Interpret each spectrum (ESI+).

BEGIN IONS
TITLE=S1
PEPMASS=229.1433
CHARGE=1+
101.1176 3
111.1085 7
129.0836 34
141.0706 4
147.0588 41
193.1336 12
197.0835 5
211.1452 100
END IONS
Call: Best ion formula, uncertain: C12H21O4+. This scan alone may not settle the call. Much of the strong signal is not assigned to this ion. Eluted at 18.6 min.

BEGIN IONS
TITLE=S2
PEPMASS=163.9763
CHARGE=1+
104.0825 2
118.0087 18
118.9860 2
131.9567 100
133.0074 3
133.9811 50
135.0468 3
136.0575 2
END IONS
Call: Probably not a sample metabolite as such: iron adduct ion, FeC3H8O4+. This scan alone may not settle the call. Estimated probability 0.87. Eluted at 18.6 min.

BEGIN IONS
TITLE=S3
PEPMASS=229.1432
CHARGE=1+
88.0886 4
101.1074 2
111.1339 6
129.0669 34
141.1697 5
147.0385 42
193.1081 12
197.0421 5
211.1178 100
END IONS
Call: Best ion formula, uncertain: C12H21O4+. This scan alone may not settle the call. Much of the strong signal is not assigned to this ion. Eluted at 18.6 min.

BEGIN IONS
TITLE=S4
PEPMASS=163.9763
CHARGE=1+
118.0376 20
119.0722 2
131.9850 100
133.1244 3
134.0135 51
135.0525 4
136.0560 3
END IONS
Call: Probably not a sample metabolite as such: nickel adduct ion, NiC7H6O+. This scan alone may not settle the call. Estimated probability 0.65. Eluted at 18.6 min.

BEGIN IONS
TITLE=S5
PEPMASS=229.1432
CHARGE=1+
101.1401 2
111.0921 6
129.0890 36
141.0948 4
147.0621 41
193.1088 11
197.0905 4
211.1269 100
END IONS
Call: Best ion formula, uncertain: C12H21O4+. This scan alone may not settle the call. Much of the strong signal is not assigned to this ion. Eluted at 18.6 min.

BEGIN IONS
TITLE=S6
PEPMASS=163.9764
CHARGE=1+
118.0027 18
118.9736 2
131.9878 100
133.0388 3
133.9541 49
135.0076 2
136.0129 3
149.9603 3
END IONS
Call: Likely inorganic or metal-containing ion. This scan alone may not settle the call. Estimated probability 0.70. Eluted at 18.6 min.

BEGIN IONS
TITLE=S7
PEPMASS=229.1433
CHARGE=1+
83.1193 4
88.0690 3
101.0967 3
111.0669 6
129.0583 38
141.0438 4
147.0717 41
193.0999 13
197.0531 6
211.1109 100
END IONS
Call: Best ion formula, uncertain: C12H21O4+. This scan alone may not settle the call. Much of the strong signal is not assigned to this ion. Eluted at 18.6 min.

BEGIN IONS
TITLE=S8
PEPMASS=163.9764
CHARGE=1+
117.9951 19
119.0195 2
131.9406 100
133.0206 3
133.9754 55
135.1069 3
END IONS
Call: Likely inorganic or metal-containing ion. This scan alone may not settle the call. Estimated probability 0.64. Eluted at 18.7 min.

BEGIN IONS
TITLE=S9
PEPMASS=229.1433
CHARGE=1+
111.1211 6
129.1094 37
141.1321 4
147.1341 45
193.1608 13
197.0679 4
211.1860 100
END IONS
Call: Best ion formula, uncertain: C12H21O4+. This scan alone may not settle the call. Much of the strong signal is not assigned to this ion. Eluted at 18.7 min.

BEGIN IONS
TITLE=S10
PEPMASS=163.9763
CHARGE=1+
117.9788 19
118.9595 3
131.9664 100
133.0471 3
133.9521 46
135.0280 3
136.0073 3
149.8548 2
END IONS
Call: Probably not a sample metabolite as such: iron adduct ion, FeC3H8O4+. This scan alone may not settle the call. Estimated probability 0.86. Eluted at 18.7 min.

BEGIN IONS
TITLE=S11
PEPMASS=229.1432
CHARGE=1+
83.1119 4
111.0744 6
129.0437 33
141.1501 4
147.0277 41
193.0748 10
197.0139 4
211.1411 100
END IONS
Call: Best ion formula, uncertain: C12H21O4+. This scan alone may not settle the call. Much of the strong signal is not assigned to this ion. Eluted at 18.7 min.

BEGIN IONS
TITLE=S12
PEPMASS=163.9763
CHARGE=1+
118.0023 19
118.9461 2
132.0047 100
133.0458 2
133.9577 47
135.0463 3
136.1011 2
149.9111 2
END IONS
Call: Likely inorganic or metal-containing ion. This scan alone may not settle the call. Estimated probability 0.76. Eluted at 18.7 min.

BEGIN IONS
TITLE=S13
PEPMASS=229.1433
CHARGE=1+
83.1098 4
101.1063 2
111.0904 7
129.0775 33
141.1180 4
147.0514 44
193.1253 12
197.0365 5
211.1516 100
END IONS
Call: Best ion formula, uncertain: C12H21O4+. This scan alone may not settle the call. Much of the strong signal is not assigned to this ion. Eluted at 18.7 min.

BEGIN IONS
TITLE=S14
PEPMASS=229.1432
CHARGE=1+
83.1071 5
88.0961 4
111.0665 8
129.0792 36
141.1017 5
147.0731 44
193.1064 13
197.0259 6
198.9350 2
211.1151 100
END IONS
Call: Best ion formula, uncertain: C12H21O4+. This scan alone may not settle the call. Much of the strong signal is not assigned to this ion. Eluted at 18.7 min.

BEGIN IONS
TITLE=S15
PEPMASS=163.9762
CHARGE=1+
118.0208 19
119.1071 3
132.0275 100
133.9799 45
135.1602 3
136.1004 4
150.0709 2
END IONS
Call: Likely inorganic or metal-containing ion. This scan alone may not settle the call. Estimated probability 0.77. Eluted at 18.7 min.

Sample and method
Source: Homo sapiens
Instrument: LTQ Orbitrap Velos (Thermo Scientific)
This injection: material: maternal plasma
Study: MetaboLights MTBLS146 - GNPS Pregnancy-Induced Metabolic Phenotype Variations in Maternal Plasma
Tags: Homo sapiens
